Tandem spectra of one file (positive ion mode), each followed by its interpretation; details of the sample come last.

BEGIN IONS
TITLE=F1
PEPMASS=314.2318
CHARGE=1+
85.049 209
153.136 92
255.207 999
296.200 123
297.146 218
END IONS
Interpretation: Ion formula probably C17H32NO4+. This scan alone may not settle the call. Some main peaks are unassigned, so the spectrum may be mixed. RT 3.2 min.

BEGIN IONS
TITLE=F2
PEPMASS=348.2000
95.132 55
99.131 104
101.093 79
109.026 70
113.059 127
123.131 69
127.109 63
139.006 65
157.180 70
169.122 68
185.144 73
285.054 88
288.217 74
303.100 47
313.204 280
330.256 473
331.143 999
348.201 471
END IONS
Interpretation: Ion formula C16H30NO7+; adduct and structure open. This scan alone may not settle the call. Some main peaks are unassigned, so the spectrum may be mixed. RT 3.0 min.

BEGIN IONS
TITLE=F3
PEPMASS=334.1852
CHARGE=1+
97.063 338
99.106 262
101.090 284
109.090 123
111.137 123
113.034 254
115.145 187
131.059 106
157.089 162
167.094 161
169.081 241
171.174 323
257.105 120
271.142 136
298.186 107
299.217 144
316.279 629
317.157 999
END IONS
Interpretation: Ion formula C15H28NO7+; adduct and structure open. This scan alone may not settle the call. RT 3.2 min.

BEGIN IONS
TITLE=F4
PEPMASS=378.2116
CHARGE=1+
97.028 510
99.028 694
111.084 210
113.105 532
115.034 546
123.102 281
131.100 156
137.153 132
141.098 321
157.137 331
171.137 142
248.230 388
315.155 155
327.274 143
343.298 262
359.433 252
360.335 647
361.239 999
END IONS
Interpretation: Ion formula probably C17H32NO8+. This scan alone may not settle the call. Some main peaks are unassigned, so the spectrum may be mixed. RT 3.0 min.

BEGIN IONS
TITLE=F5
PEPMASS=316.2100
102.091 12 C5H12NO+
146.118 13 C7H16NO2+
159.065 9 C7H11O4+
176.091 58 C7H14NO4+
216.123 208 C10H18NO4+
221.117 12 C13H17O3+ (loss of C3H13NO2)
239.127 14 C13H19O4+ (loss of C3H11NO)
256.163 23
257.175 44 C14H25O4+ (loss of C2H5NO)
316.212 999 C16H30NO5+ (precursor)
END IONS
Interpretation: C16H30NO5+; most likely C16H29NO5 as [M+H]+. No structure assigned. (p = 0.76). RT 3.2 min.
Candidates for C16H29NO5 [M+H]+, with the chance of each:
  COC(=O)CCC(=O)OCCN1C(C)(C)CC(O)CC1(C)C: 0.37
  C=C(CC(=O)OC)OOCCN1C(C)(C)CC(O)CC1(C)C: 0.17
  something else: 0.46

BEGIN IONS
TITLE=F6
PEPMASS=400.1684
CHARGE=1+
199.047 45
221.174 41
269.085 167
299.198 265 C18H25N3O+•
300.181 81
352.200 999 C21H26N3O2+ (loss of OS)
383.235 99
END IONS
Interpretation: Best structure, with high confidence: Quetiapine Sulfoxide, [O-][S+]1c2ccccc2N=C(N2CCN(CCOCCO)CC2)c2ccccc21 (C21H25N3O3S, [M+H]+). This scan alone may not settle the call. (p = 0.92). RT 3.0 min.
Candidates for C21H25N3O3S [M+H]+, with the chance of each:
  Quetiapine Sulfoxide, [O-][S+]1c2ccccc2N=C(N2CCN(CCOCCO)CC2)c2ccccc21: 0.92
  something else: 0.08

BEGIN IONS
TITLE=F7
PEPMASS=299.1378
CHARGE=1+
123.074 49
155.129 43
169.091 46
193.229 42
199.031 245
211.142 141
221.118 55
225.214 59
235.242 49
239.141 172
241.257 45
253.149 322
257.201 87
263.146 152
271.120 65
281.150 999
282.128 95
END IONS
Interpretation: Ion formula probably C17H19N2O3+. This scan alone may not settle the call. RT 3.2 min.

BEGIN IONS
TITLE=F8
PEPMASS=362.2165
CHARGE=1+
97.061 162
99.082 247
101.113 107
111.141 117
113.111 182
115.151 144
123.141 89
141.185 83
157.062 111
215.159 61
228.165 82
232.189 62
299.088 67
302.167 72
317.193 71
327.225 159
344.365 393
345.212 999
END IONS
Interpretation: Ion formula C17H32NO7+; adduct and structure open. This scan alone may not settle the call. RT 3.0 min.

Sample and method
Mass spectrometer: LTQ Velos ETD
Method: LC-MS/MS lipidomics positive mode
Run type: pooled QC
Dataset: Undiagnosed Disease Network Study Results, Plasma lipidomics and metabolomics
